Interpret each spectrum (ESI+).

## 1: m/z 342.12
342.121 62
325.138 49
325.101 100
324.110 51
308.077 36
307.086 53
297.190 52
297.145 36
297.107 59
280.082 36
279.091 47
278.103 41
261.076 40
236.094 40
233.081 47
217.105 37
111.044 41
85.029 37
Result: Small ions: 85.029 C4H5O2+. Retention 1.2 min.

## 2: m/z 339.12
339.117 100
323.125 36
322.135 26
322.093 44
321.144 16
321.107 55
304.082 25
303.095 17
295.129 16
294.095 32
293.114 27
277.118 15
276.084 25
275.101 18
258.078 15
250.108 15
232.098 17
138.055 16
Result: Unknown. Retention 1.2 min.

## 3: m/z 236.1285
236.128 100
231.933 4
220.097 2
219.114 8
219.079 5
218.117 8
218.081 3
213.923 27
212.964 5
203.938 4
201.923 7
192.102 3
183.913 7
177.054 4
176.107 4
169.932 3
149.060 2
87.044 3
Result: Small ions: 87.044 C4H7O2+. Retention 1.2 min.

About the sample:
Source given for the study: environmental samples
Acquired on: Q Exactive
Preparation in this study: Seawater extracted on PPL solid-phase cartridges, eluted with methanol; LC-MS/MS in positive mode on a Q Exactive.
Sample: extract: PPL solid-phase extraction; material: seawater dissolved organic matter; method: positive mode
Title: Marine DOM Hawaii K-Bay Survey
